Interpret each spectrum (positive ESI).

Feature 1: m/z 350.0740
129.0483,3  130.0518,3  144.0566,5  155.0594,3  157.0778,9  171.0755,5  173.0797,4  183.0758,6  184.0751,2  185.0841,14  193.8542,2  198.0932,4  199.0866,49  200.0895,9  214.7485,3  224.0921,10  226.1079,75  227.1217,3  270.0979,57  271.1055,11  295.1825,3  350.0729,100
No annotation. RT = 3.8 min

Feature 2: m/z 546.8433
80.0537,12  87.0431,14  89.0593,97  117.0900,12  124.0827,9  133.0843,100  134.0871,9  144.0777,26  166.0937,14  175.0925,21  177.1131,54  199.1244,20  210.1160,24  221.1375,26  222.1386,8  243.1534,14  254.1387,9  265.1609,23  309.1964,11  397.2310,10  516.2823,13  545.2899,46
Fragments with one fitting formula: 89.0593 C4H9O2+. Often a marker: 89.0593 (polyethylene glycol unit); isomers are possible. RT = 3.7 min

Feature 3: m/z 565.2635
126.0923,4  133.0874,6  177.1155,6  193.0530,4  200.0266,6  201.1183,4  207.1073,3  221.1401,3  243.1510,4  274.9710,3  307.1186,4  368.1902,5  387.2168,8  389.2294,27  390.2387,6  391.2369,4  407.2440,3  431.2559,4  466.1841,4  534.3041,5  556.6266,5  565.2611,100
Best ion formula, uncertain: C27H42NaO11+. A better scan would help confirm this. RT = 3.7 min

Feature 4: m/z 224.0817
179.0600,58(C12H7N2+ (CH3NO lost))  180.0629,14  181.0735,8  197.0694,3  207.0552,100(C13H7N2O+ (NH3 lost))  208.0565,13  224.0816,72(precursor)
[M+H]+ of C13H9N3O, probably phenazine-1-carboxamide, NC(=O)c1cccc2nc3ccccc3nc12. Likely class: Diazanaphthalenes. A better scan would help confirm this. RT = 3.7 min.
Possible structures for C13H9N3O [M+H]+ (probability): phenazine-1-carboxamide, NC(=O)c1cccc2nc3ccccc3nc12 84%; other 16%

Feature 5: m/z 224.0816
179.0603,47(C12H7N2+ (CH3NO lost))  181.0728,5  198.0730,3  207.0549,100(C13H7N2O+ (NH3 lost))  208.0578,13  224.0816,87(precursor)
[M+H]+ of C13H9N3O, probably phenazine-1-carboxamide, NC(=O)c1cccc2nc3ccccc3nc12. Likely class: Diazanaphthalenes. A better scan would help confirm this. RT = 3.8 min.
Possible structures for C13H9N3O [M+H]+ (probability): phenazine-1-carboxamide, NC(=O)c1cccc2nc3ccccc3nc12 80%; other 20%

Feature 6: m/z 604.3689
80.0546,18  89.0605,76(C4H9O2+)  107.0681,11  117.0913,14(C6H13O2+)  124.0805,25  133.0863,96(C6H13O3+)  155.1022,22  177.1126,100(C8H17O4+)  193.0499,52(C10H9O4+)  199.1263,35  221.1376,72(C10H21O5+)  237.0767,11  243.1523,28  265.1598,35  325.1914,12  504.2745,11  526.3323,12  529.3163,11  593.3633,24  601.8629,18  602.3641,16  602.8323,14
Best ion formula, uncertain: C30H54NO11+. A better scan would help confirm this. RT = 3.8 min

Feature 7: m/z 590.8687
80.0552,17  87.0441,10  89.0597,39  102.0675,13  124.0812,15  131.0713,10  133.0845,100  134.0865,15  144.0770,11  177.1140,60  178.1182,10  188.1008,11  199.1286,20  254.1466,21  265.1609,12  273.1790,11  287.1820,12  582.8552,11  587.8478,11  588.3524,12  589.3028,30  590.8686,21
Fragments with one fitting formula: 89.0597 C4H9O2+, 87.0441 C4H7O2+. Often a marker: 89.0597 (polyethylene glycol unit); isomers are possible. RT = 3.7 min

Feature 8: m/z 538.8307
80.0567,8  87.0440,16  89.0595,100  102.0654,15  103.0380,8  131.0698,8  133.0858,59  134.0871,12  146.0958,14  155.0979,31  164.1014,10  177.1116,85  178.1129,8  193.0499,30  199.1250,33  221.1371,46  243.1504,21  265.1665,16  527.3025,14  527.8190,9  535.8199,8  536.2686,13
Fragments with one fitting formula: 146.0958 C10H12N+, 133.0858 C6H13O3+, 131.0698 C6H11O3+, 89.0595 C4H9O2+, 87.0440 C4H7O2+. Often a marker: 133.0858 (polyethylene glycol unit), 89.0595 (polyethylene glycol unit); isomers are possible. RT = 3.7 min

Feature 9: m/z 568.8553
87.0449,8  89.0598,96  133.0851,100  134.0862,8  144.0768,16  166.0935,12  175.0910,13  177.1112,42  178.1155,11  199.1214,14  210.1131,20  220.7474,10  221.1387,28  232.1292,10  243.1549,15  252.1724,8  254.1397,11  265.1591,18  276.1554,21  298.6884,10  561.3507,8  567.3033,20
Fragments with one fitting formula: 144.0768 C5H10N3O2+, 89.0598 C4H9O2+. Often a marker: 89.0598 (polyethylene glycol unit); isomers are possible. RT = 3.7 min

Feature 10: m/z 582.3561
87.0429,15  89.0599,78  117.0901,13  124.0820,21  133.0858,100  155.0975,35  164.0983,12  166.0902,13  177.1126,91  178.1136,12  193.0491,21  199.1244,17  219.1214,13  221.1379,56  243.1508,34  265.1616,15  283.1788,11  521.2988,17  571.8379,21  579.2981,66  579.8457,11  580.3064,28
Fragments with one fitting formula: 133.0858 C6H13O3+, 89.0599 C4H9O2+. Often a marker: 133.0858 (polyethylene glycol unit), 89.0599 (polyethylene glycol unit); isomers are possible. RT = 3.7 min

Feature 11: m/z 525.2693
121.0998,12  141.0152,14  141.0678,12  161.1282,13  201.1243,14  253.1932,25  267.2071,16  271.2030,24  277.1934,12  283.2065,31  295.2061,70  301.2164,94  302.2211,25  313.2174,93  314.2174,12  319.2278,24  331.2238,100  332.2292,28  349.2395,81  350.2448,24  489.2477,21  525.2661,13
Best ion formula, uncertain: C27H41O10+. A better scan would help confirm this. RT = 3.7 min

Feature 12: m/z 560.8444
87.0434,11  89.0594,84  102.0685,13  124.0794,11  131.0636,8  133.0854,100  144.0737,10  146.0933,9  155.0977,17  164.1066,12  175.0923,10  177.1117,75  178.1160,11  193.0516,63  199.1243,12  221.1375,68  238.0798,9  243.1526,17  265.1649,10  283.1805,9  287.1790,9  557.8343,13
Fragments with one fitting formula: 164.1066 C10H14NO+, 133.0854 C6H13O3+, 89.0594 C4H9O2+. Often a marker: 133.0854 (polyethylene glycol unit), 89.0594 (polyethylene glycol unit); isomers are possible. RT = 3.7 min

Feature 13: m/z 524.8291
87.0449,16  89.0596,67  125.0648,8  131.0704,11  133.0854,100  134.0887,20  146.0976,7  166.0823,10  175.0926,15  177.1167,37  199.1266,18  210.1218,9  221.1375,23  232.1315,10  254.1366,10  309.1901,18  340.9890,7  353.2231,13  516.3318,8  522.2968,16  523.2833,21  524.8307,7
Fragments with one fitting formula: 133.0854 C6H13O3+, 131.0704 C6H11O3+, 89.0596 C4H9O2+. Often a marker: 133.0854 (polyethylene glycol unit), 89.0596 (polyethylene glycol unit); isomers are possible. RT = 3.6 min

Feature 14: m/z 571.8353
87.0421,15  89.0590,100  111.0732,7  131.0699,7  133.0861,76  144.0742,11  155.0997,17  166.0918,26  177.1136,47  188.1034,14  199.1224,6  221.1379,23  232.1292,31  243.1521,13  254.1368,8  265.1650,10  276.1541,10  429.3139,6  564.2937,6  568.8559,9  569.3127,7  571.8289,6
Fragments with one fitting formula: 133.0861 C6H13O3+, 131.0699 C6H11O3+. Often a marker: 133.0861 (polyethylene glycol unit); isomers are possible. RT = 3.7 min

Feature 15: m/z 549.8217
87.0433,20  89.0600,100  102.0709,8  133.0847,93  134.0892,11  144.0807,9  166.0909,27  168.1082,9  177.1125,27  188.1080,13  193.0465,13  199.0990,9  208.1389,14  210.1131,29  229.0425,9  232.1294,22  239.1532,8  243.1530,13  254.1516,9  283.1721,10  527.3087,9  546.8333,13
Fragments with one fitting formula: 144.0807 C10H10N+, 89.0600 C4H9O2+. Often a marker: 89.0600 (polyethylene glycol unit); isomers are possible. RT = 3.7 min

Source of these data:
Source: Homo sapiens
Instrument: maXis
Study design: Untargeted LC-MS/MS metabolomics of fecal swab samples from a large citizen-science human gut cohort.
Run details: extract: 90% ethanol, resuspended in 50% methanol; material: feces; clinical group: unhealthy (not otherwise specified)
Project: AmericanGut3K dataset
Keywords: Fecal
Accession: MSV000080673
